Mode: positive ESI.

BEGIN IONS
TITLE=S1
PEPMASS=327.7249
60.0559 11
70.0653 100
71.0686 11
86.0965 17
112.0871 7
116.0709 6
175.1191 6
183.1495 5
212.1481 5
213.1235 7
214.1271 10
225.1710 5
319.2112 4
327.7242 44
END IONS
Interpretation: Fragments with one fitting formula: 116.0709 C5H10NO2+, 112.0871 C5H10N3+, 86.0965 C5H12N+, 70.0653 C4H8N+. No confident formula. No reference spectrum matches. tR 193 s.

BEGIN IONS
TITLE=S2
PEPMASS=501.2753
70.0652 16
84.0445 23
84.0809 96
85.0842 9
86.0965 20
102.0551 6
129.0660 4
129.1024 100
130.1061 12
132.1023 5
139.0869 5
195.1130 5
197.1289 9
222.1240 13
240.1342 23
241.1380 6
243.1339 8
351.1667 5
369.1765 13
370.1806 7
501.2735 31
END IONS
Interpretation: Tentative composition C22H38N5O8+. What was isolated is the M+1 isotope of that ion. Confidence 0.57. tR 205 s.

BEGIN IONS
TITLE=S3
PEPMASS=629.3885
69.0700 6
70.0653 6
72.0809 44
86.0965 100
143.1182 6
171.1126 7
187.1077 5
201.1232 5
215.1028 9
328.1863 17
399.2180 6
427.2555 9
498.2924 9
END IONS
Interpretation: C29H53N6O9+; most likely C29H52N6O9 as [M+H]+. No structure assigned. Confidence 0.87. tR 274 s.
Fragment ions: 69.0700 C5H9+ | 70.0653 C4H8N+ | 72.0809 C4H10N+ | 86.0965 C5H12N+ | 143.1182 C7H15N2O+ | 171.1126 C8H15N2O2+ | 187.1077 C8H15N2O3+ | 201.1232 C9H17N2O3+ | 215.1028 C9H15N2O4+ | 328.1863 C15H26N3O5+ | 427.2555 C20H35N4O6+ | 498.2924 C23H40N5O7+

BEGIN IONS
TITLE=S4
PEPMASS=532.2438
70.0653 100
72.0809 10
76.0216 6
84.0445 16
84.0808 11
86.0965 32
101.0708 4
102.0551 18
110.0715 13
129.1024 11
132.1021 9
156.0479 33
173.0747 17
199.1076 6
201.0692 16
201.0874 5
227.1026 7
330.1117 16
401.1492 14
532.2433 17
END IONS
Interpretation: C22H38N5O8S+; most likely C22H37N5O8S as [M+H]+. No structure assigned. Class: Polypeptides. Confidence 0.80. tR 229 s.
Ranked candidates for C22H37N5O8S [M+H]+: CC(C)CC(NC(=O)C(CCC(=O)O)NC(=O)C1CCCN1C(=O)C(N)CS)C(=O)NC(C)C(=O)O (in silico) (0.12) | CCC(C)C(NC(=O)C(CCC(=O)O)NC(=O)C(CS)NC(=O)C1CCCN1)C(=O)NC(C)C(=O)O (in silico) (0.03) | not listed (0.85)
Fragment ions: 70.0653 C4H8N+ | 72.0809 C4H10N+ | 76.0216 C2H6NS+ | 84.0445 C4H6NO+ | 84.0808 C5H10N+ | 86.0965 C5H12N+ | 101.0708 C4H9N2O+ | 102.0551 C4H8NO2+ | 110.0715 C5H8N3+ | 129.1024 C6H13N2O+ | 132.1021 C6H14NO2+ | 156.0479 C7H10NOS+ | 173.0747 C7H13N2OS+ | 199.1076 C9H15N2O3+ | 201.0874 C8H13N2O4+ | 227.1026 C10H15N2O4+ | 330.1117 C13H20N3O5S+ | 401.1492 C16H25N4O6S+ | 532.2433 precursor

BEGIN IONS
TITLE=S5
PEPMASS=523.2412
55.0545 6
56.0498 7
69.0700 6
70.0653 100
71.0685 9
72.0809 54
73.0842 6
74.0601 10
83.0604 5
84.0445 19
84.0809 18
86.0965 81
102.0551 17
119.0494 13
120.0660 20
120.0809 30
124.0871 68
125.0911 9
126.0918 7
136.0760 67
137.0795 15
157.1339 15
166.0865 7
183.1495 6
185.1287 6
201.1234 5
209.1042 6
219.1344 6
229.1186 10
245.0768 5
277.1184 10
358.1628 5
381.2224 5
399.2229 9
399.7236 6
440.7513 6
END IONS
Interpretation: C24H35N4O9+; most likely C24H34N4O9 as [M+H]+. No structure assigned. Confidence 0.87. tR 235 s.
Fragment ions: 55.0545 C4H7+ | 56.0498 C3H6N+ | 69.0700 C5H9+ | 70.0653 C4H8N+ | 72.0809 C4H10N+ | 74.0601 C3H8NO+ | 83.0604 C4H7N2+ | 84.0445 C4H6NO+ | 84.0809 C5H10N+ | 86.0965 C5H12N+ | 102.0551 C4H8NO2+ | 119.0494 C8H7O+ | 120.0660 C4H10NO3+ | 120.0809 C8H10N+ | 124.0871 C6H10N3+ | 136.0760 C8H10NO+ | 157.1339 C8H17N2O+ | 166.0865 C9H12NO2+ | 183.1495 C10H19N2O+ | 185.1287 C9H17N2O2+ | 201.1234 C9H17N2O3+ | 209.1042 C9H13N4O2+ | 219.1344 C9H19N2O4+ | 229.1186 C10H17N2O4+ | 245.0768 C9H13N2O6+ | 277.1184 C14H17N2O4+ | 399.2229 C18H31N4O6+

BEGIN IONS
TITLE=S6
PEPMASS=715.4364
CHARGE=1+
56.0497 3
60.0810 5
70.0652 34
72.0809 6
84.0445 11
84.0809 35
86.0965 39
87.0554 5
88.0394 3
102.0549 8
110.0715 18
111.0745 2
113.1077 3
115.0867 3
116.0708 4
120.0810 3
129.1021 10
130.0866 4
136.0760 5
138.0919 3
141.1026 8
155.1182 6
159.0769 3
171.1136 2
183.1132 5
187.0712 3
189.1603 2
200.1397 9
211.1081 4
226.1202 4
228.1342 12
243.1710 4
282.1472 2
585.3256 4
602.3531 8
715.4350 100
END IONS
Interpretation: Fragments with one fitting formula: 159.0769 C6H11N2O3+, 155.1182 C8H15N2O+, 141.1026 C7H13N2O+, 138.0919 C8H12NO+, 136.0760 C8H10NO+, 130.0866 C6H12NO2+, 120.0810 C8H10N+, 116.0708 C5H10NO2+, 115.0867 C5H11N2O+, 113.1077 C6H13N2+, 110.0715 C5H8N3+, 102.0549 C4H8NO2+, 88.0394 C3H6NO2+, 87.0554 C3H7N2O+, 86.0965 C5H12N+, 84.0809 C5H10N+, 84.0445 C4H6NO+, 72.0809 C4H10N+, 70.0652 C4H8N+, 60.0810 C3H10N+, 56.0497 C3H6N+. No confident formula. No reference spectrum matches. tR 219 s.

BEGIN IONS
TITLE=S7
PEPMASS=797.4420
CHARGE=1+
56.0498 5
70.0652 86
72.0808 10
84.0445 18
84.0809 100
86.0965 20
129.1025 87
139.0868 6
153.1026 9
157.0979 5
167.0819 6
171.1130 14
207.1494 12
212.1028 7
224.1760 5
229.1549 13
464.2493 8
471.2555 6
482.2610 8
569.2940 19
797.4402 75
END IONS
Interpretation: Fragments with one fitting formula: 171.1130 C8H15N2O2+, 167.0819 C8H11N2O2+, 153.1026 C8H13N2O+, 139.0868 C7H11N2O+, 129.1025 C6H13N2O+, 86.0965 C5H12N+, 84.0809 C5H10N+, 84.0445 C4H6NO+, 72.0808 C4H10N+, 70.0652 C4H8N+, 56.0498 C3H6N+. No confident formula. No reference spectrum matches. tR 254 s.

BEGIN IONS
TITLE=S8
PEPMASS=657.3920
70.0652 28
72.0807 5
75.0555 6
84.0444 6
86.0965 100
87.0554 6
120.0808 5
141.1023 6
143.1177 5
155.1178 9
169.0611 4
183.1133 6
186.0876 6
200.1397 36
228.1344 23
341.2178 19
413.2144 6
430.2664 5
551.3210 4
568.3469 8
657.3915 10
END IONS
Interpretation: Tentative composition C29H53N8O9+. Confidence 0.64. tR 267 s.
Fragment ions: 70.0652 C4H8N+ | 72.0807 C4H10N+ | 75.0555 C2H7N2O+ | 84.0444 C4H6NO+ | 86.0965 C5H12N+ | 87.0554 C3H7N2O+ | 120.0808 C8H10N+ | 141.1023 C7H13N2O+ | 143.1177 C7H15N2O+ | 155.1178 C8H15N2O+ | 169.0611 C7H9N2O3+ | 183.1133 C9H15N2O2+ | 186.0876 C7H12N3O3+ | 200.1397 C9H18N3O2+ | 228.1344 C10H18N3O3+ | 413.2144 C17H29N6O6+ | 430.2664 C19H36N5O6+ | 568.3469 C26H46N7O7+ loss of C3H7NO2 | 657.3915 precursor

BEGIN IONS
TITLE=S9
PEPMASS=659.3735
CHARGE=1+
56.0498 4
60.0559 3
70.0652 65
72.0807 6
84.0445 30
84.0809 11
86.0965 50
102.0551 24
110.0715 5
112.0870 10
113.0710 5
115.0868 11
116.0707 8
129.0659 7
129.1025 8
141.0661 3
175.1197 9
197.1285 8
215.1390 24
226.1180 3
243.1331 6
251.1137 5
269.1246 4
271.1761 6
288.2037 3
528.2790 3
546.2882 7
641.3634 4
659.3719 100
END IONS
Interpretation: Tentative composition C28H51N8O10+. Confidence 0.69. tR 220 s.
Fragment ions: 56.0498 C3H6N+ | 70.0652 C4H8N+ | 72.0807 C4H10N+ | 84.0445 C4H6NO+ | 84.0809 C5H10N+ | 86.0965 C5H12N+ | 102.0551 C4H8NO2+ | 110.0715 C5H8N3+ | 112.0870 C5H10N3+ | 113.0710 C5H9N2O+ | 115.0868 C5H11N2O+ | 116.0707 C5H10NO2+ | 129.0659 C5H9N2O2+ | 129.1025 C6H13N2O+ | 141.0661 C6H9N2O2+ | 175.1197 C6H15N4O2+ | 197.1285 C10H17N2O2+ | 215.1390 C10H19N2O3+ | 226.1180 C10H16N3O3+ | 271.1761 C12H23N4O3+ | 288.2037 C12H26N5O3+ | 546.2882 C22H40N7O9+ | 641.3634 C28H49N8O9+ loss of H2O | 659.3719 precursor

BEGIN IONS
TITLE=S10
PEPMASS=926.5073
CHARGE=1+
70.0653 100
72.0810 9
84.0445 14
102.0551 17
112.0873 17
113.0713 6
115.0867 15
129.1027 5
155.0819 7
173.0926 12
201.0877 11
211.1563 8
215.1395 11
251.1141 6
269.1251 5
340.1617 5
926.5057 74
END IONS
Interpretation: Fragments with one fitting formula: 173.0926 C7H13N2O3+, 155.0819 C7H11N2O2+, 129.1027 C6H13N2O+, 115.0867 C5H11N2O+, 113.0713 C5H9N2O+, 102.0551 C4H8NO2+, 84.0445 C4H6NO+, 72.0810 C4H10N+, 70.0653 C4H8N+. No confident formula. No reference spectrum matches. tR 212 s.

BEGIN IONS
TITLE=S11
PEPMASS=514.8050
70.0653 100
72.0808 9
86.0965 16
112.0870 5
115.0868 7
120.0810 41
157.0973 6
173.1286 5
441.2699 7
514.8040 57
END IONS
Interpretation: Fragments with one fitting formula: 157.0973 C7H13N2O2+, 120.0810 C8H10N+, 115.0868 C5H11N2O+, 86.0965 C5H12N+, 72.0808 C4H10N+, 70.0653 C4H8N+. No confident formula. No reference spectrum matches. tR 231 s.

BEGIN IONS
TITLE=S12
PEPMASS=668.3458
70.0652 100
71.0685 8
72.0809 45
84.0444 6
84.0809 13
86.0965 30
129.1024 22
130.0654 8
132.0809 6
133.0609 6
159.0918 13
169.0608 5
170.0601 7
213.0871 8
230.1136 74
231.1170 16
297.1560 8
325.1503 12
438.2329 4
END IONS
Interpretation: C29H47N8O10+; most likely C29H46N8O10 as [M+H]+. No structure assigned. Class: Polypeptides. What was isolated is the M+1 isotope of that ion. Confidence 0.87. tR 244 s.

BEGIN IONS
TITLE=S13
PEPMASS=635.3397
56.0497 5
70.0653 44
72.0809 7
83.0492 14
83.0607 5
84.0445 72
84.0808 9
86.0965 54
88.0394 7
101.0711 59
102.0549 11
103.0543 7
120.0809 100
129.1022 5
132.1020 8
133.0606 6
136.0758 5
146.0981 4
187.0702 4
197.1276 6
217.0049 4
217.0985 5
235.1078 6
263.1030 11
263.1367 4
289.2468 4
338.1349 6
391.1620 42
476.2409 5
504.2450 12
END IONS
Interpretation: Tentative composition C30H47N6O9+. Confidence 0.69. tR 268 s.
Fragment ions: 56.0497 C3H6N+ | 70.0653 C4H8N+ | 72.0809 C4H10N+ | 83.0492 C5H7O+ | 83.0607 C4H7N2+ | 84.0445 C4H6NO+ | 84.0808 C5H10N+ | 86.0965 C5H12N+ | 88.0394 C3H6NO2+ | 101.0711 C4H9N2O+ | 102.0549 C4H8NO2+ | 103.0543 C8H7+ | 120.0809 C8H10N+ | 129.1022 C6H13N2O+ | 132.1020 C6H14NO2+ | 133.0606 C4H9N2O3+ | 136.0758 C8H10NO+ | 235.1078 C12H15N2O3+ | 263.1030 C13H15N2O4+ | 338.1349 C15H20N3O6+ | 391.1620 C18H23N4O6+ | 476.2409 C24H34N3O7+ | 504.2450 C24H34N5O7+

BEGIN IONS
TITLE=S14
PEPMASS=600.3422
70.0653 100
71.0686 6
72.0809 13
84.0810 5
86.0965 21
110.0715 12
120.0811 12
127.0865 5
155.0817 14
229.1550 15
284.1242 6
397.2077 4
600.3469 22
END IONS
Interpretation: C27H47N6O9+; most likely C27H46N6O9 as [M+H]+. No structure assigned. Class: Polypeptides. What was isolated is the M+1 isotope of that ion. Confidence 0.81. tR 243 s.

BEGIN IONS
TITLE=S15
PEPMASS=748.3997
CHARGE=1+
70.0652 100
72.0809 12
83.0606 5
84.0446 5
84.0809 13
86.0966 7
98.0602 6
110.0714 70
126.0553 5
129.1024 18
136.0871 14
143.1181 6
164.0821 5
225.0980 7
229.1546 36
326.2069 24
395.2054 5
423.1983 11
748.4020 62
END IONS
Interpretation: Fragments with one fitting formula: 143.1181 C7H15N2O+, 136.0871 C7H10N3+, 129.1024 C6H13N2O+, 126.0553 C6H8NO2+, 110.0714 C5H8N3+, 98.0602 C5H8NO+, 86.0966 C5H12N+, 84.0809 C5H10N+, 72.0809 C4H10N+, 70.0652 C4H8N+. No confident formula. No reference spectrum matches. tR 225 s.

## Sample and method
Organism: Homo sapiens
MS platform: Q Exactive
Clinical group: cystic fibrosis
Treatment: before Trikafta
Project: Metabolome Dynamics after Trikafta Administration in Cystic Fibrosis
